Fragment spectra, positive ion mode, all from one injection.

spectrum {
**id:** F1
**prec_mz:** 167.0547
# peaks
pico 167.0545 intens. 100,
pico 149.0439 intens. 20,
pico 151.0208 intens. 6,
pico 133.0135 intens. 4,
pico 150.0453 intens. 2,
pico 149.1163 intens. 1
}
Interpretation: Likely formula C5H10O6 ([M+H]+, ion C5H11O6+). This scan alone may not settle the call. RT 2.4 min.
Candidates for C5H10O6 [M+H]+, with the chance of each: Xylonic acid, O=C(O)C(O)C(O)C(O)CO, p=0.24; Xylan,Birch, OC1OC(O)C(O)C(O)C1O, p=0.05; not listed, p=0.71
Peak assignments: 167.0545 precursor; 149.0439 C5H9O5+ (loss of H2O); 133.0135 C4H5O5+ (loss of CH6O)

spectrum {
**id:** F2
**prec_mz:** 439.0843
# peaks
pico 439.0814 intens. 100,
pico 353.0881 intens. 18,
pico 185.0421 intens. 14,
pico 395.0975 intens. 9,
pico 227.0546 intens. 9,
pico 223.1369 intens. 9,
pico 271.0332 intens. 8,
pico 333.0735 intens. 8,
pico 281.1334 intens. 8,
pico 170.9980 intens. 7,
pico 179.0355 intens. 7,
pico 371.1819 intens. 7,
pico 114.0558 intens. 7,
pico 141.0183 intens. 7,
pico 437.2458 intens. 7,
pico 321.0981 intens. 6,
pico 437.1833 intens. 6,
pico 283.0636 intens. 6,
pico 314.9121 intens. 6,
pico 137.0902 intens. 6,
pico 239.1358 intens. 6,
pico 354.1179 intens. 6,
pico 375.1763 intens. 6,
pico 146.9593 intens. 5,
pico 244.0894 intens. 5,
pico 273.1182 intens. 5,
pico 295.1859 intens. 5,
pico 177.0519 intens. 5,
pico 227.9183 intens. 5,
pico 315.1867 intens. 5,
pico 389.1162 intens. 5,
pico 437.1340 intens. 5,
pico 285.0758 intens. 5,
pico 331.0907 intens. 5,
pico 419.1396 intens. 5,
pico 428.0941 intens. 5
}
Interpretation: Ion formula probably C17H20NaO12+. Another ion of the same compound would help confirm this. RT 2.4 min.

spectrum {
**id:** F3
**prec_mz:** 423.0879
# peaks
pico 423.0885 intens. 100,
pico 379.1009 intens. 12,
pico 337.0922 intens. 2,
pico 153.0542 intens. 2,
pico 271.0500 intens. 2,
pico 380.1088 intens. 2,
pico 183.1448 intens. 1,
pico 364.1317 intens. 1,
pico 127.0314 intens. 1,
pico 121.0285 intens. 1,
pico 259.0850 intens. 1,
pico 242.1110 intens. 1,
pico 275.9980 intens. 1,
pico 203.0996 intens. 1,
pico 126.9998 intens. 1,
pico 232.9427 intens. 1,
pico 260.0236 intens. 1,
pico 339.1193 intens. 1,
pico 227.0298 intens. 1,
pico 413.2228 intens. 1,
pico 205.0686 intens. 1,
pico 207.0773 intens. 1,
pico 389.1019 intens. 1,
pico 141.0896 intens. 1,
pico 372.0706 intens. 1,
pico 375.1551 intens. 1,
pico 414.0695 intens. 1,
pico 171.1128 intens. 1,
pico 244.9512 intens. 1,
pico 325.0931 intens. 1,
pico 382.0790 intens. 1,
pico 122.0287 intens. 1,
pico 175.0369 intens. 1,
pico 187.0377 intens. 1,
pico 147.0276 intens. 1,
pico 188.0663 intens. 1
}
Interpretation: Ion formula probably C17H20NaO11+. This scan alone may not settle the call. RT 2.5 min.
Peak assignments: 423.0885 precursor; 379.1009 C16H20NaO9+ (loss of CO2); 337.0922 C16H17O8+ (loss of CH3NaO3); 325.0931 C15H17O8+ (loss of C2H3NaO3); 227.0298 C11H8NaO4+; 207.0773 C13H12NaO+; 187.0377 C11H7O3+; 153.0542 C8H9O3+; 147.0276 C5H7O5+; 126.9998 C3H4NaO4+; 121.0285 C7H5O2+

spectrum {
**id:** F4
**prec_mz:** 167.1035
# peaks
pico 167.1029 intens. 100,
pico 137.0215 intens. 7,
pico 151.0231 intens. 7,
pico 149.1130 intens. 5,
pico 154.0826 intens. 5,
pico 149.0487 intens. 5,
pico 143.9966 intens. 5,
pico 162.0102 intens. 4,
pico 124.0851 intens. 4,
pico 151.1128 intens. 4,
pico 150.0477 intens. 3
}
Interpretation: Likely siloxane background ion. This scan alone may not settle the call. RT 2.4 min.

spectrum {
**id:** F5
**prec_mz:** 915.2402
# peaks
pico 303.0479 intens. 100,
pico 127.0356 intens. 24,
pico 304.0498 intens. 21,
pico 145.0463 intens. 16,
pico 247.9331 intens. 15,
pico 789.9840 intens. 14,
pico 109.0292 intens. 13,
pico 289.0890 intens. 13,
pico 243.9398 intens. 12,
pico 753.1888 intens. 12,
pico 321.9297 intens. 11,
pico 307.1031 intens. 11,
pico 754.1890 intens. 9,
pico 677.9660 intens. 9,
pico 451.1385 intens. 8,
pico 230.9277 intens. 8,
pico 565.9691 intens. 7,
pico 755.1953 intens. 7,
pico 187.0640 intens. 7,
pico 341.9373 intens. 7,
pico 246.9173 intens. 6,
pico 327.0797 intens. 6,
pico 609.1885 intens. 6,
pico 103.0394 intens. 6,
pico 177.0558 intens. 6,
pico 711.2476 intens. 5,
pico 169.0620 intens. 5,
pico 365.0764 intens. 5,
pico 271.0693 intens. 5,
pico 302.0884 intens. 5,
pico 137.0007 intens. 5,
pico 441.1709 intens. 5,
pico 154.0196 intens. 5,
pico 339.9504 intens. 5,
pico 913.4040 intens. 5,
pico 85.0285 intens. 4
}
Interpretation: Likely formula C39H50O27 ([M+H-2H2O]+, ion C39H47O25+). RT 2.4 min.
Peak assignments: 755.1953 C33H39O20+; 711.2476 C33H43O17+; 365.0764 C24H13O4+; 307.1031 C12H19O9+; 303.0479 C15H11O7+; 289.0890 C12H17O8+; 109.0292 C6H5O2+; 103.0394 C4H7O3+; 85.0285 C4H5O2+

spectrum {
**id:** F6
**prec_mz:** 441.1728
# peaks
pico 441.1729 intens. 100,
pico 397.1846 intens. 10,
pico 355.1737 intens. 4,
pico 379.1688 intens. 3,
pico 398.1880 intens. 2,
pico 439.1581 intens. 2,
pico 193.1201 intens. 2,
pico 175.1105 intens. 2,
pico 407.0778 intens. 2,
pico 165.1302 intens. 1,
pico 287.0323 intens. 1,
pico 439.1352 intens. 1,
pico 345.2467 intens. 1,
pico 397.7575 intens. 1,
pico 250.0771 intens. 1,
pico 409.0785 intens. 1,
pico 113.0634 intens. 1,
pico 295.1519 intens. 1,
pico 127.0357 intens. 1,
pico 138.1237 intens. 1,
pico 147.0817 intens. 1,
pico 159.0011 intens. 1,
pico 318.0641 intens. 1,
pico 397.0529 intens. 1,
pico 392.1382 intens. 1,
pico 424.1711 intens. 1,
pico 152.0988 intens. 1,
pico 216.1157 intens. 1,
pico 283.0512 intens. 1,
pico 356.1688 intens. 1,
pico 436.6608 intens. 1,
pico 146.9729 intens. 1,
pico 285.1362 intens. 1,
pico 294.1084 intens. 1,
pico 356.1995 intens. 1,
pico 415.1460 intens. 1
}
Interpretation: Ion formula probably C19H30NaO10+. RT 2.6 min.
Peak assignments: 441.1729 precursor; 397.1846 C18H30NaO8+ (loss of CO2); 379.1688 C18H28NaO7+ (loss of CH2O3); 175.1105 C12H15O+; 127.0357 C4H8NaO3+

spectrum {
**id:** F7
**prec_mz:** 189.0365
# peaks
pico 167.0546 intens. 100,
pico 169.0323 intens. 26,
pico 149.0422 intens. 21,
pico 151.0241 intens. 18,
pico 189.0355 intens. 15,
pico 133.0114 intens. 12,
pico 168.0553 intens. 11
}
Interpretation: Likely siloxane background ion. RT 2.4 min.

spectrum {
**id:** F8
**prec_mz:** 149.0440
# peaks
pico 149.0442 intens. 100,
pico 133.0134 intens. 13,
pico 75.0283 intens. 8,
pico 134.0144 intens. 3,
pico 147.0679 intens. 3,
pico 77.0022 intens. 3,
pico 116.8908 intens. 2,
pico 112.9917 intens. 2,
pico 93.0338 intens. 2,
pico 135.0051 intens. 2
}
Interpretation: Ion formula probably C5H9O5+. RT 2.4 min.

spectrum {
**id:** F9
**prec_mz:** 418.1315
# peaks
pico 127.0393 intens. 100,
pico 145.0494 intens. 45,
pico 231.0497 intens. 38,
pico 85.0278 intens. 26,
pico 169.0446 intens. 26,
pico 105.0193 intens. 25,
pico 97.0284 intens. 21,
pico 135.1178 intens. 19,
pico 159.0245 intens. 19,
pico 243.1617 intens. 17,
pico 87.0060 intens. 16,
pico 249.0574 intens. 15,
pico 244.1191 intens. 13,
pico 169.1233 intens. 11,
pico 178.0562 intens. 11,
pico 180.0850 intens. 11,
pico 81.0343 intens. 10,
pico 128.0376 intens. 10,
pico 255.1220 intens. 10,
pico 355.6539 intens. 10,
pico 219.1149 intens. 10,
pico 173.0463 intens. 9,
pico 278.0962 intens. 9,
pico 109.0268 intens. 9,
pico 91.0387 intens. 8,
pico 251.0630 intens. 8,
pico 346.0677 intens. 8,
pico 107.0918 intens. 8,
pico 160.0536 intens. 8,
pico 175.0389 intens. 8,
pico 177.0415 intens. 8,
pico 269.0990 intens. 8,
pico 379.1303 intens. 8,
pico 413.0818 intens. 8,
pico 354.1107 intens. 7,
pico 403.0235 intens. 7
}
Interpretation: Likely formula C17H20O11 ([M+NH4]+, ion C17H24NO11+). This scan alone may not settle the call. RT 2.5 min.
Candidates for C17H20O11 [M+NH4]+, with the chance of each: COC(=O)c1ccccc1OC1OC(COC(=O)CC(=O)O)C(O)C(O)C1O (in silico), p=0.10; not listed, p=0.90
Peak assignments: 269.0990 C13H17O6+; 255.1220 C13H19O5+; 249.0574 C9H13O8+; 244.1191 C11H18NO5+; 231.0497 C9H11O7+; 180.0850 C6H14NO5+; 175.0389 C10H7O3+; 169.1233 C10H17O2+; 145.0494 C6H9O4+; 135.1178 C10H15+; 127.0393 C6H7O3+; 109.0268 C6H5O2+; 105.0193 C3H5O4+; 97.0284 C5H5O2+; 91.0387 C3H7O3+; 87.0060 C3H3O3+; 85.0278 C4H5O2+; 81.0343 C5H5O+

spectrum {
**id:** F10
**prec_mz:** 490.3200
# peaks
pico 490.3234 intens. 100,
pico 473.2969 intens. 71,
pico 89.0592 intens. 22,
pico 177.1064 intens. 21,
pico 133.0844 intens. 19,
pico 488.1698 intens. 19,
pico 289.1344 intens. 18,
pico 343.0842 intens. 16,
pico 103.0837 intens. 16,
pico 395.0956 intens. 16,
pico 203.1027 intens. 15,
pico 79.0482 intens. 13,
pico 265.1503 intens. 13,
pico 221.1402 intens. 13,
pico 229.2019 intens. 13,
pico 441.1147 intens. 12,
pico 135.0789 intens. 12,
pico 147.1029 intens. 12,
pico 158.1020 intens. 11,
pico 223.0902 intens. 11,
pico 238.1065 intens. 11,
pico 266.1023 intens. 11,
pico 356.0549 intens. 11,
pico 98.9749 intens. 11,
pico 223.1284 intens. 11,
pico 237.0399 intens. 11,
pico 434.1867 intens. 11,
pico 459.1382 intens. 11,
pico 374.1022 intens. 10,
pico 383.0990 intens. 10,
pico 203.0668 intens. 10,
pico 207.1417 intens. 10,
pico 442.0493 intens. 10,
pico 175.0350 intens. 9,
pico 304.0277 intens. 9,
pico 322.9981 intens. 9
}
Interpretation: Ion formula probably C21H48NO11+. This scan alone may not settle the call. RT 2.5 min.

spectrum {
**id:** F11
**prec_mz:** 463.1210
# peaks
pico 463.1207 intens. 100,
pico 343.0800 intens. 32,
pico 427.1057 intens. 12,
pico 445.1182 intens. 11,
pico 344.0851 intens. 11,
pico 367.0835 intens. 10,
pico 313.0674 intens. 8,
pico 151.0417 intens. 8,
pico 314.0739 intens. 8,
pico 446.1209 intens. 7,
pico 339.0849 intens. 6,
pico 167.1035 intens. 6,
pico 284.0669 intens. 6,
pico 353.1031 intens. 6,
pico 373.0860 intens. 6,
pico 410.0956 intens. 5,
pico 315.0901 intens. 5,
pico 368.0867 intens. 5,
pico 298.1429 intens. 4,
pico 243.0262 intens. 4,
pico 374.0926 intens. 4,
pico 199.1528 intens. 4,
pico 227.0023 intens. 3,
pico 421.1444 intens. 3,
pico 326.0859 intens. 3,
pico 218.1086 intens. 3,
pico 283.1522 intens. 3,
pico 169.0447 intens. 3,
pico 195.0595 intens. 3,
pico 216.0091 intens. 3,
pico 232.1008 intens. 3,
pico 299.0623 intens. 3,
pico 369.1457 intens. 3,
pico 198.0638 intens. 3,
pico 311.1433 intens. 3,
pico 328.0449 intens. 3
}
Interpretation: Ion formula probably C22H23O11+. RT 2.5 min.
Peak assignments: 463.1207 precursor; 367.0835 C20H15O7+ (loss of C2H8O4); 343.0800 C18H15O7+; 339.0849 C19H15O6+; 313.0674 C17H13O6+; 299.0623 C9H15O11+; 243.0262 C13H7O5+; 227.0023 C5H7O10+

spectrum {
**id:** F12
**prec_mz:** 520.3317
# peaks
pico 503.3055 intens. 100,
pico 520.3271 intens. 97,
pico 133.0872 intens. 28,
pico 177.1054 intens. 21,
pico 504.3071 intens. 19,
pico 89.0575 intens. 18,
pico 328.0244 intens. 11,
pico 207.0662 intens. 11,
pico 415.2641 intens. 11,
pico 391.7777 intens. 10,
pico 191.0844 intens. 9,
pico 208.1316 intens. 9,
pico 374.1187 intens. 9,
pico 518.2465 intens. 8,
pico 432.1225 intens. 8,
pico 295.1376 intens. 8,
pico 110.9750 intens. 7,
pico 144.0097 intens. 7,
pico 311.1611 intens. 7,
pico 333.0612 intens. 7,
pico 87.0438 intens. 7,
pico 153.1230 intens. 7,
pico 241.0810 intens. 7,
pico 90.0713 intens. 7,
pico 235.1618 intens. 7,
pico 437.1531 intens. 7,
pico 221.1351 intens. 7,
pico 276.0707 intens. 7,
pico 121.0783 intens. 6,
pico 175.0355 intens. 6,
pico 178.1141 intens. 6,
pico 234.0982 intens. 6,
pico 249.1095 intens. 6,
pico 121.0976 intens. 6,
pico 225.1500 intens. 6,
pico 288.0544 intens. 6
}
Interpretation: Ion formula probably C22H50NO12+. This scan alone may not settle the call. RT 2.3 min.
Peak assignments: 520.3271 precursor; 503.3055 C22H47O12+ (loss of NH3); 249.1095 C14H17O4+; 234.0982 C9H16NO6+; 208.1316 C12H18NO2+; 207.0662 C11H11O4+; 191.0844 C15H11+; 87.0438 C4H7O2+

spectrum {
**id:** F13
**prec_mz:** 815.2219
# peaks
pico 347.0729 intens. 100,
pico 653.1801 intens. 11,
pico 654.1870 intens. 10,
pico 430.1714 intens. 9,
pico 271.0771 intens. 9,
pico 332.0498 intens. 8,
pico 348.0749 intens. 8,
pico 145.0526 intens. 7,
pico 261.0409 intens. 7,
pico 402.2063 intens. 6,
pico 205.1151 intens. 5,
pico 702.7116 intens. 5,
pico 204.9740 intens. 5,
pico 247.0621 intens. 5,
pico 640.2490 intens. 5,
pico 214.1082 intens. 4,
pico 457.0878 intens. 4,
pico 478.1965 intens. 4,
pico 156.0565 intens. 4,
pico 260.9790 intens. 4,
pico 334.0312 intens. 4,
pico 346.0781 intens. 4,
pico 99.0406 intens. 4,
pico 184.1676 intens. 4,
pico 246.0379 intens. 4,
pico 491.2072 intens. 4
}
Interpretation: Ion formula probably C35H43O22+. RT 2.5 min.
Peak assignments: 347.0729 C17H15O8+; 261.0409 C13H9O6+

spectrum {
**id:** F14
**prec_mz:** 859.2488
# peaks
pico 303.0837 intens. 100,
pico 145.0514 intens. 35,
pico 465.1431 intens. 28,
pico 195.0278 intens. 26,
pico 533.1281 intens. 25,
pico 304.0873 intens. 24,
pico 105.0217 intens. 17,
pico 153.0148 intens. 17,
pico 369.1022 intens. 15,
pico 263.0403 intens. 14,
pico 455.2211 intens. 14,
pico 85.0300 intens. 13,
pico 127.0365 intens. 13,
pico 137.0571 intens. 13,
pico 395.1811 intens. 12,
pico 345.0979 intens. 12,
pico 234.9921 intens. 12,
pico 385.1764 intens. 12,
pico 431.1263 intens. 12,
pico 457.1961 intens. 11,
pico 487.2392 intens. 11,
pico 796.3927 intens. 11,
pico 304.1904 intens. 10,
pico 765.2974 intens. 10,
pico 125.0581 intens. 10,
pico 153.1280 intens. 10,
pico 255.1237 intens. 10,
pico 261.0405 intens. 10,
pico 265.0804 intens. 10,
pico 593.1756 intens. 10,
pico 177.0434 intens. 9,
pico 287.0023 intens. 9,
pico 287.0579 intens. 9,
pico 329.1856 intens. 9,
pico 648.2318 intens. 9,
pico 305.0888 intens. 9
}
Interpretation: Ion formula probably C37H47O23+. RT 2.5 min.
Candidates for C37H46O23 [M+H]+, with the chance of each: CC1OC(OCC2OC(Oc3c(-c4ccc(O)cc4)oc4cc(O)cc(O)c4c3=O)C(OC3OCC(O)C(O)C3O)C(O)C2O)C(O)C(OC2OCC(O)C(O)C2O)C1O, p=0.10; not listed, p=0.90
Peak assignments: 593.1756 C17H37O22+; 455.2211 C30H31O4+; 431.1263 C29H19O4+; 385.1764 C26H25O3+; 369.1022 C13H21O12+; 345.0979 C18H17O7+; 329.1856 C24H25O+; 303.0837 C16H15O6+; 287.0579 C8H15O11+; 287.0023 C10H7O10+; 263.0403 C9H11O9+; 261.0405 C13H9O6+; 255.1237 C13H19O5+; 234.9921 C3H7O12+; 195.0278 C9H7O5+; 153.1280 C10H17O+; 125.0581 C7H9O2+

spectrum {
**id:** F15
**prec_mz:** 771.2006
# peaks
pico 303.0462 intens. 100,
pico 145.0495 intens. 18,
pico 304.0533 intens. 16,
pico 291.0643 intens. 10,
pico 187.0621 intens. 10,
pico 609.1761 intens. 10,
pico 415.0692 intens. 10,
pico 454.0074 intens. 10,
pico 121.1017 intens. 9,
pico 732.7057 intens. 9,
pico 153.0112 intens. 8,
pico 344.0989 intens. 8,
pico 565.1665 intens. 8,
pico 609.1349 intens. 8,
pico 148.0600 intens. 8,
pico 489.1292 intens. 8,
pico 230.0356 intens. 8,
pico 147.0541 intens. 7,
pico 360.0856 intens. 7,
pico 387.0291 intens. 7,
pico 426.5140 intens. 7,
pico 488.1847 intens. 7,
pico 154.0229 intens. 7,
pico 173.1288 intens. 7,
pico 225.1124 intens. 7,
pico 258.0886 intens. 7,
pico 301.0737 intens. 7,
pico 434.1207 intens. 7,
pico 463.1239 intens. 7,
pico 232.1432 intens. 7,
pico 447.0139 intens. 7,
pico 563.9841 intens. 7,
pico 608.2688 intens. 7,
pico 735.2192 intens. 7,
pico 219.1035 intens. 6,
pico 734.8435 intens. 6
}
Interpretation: Ion formula probably C33H39O21+. Class: Flavonoids. RT 2.3 min.
Peak assignments: 609.1761 C28H33O15+; 565.1665 C30H29O11+; 489.1292 C13H29O19+; 447.0139 C19H11O13+; 415.0692 C13H19O15+; 303.0462 C15H11O7+; 301.0737 C9H17O11+; 291.0643 C18H11O4+; 225.1124 C12H17O4+; 145.0495 C6H9O4+; 121.1017 C9H13+

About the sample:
Species: Citrus sinensis
Mass spectrometer: maXis 4G
Sample metadata: material: leaf; extract: ethanol (100%)
Study: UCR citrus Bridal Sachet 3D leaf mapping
Keywords: citrus, orange, HLB, greening, leaf
MassIVE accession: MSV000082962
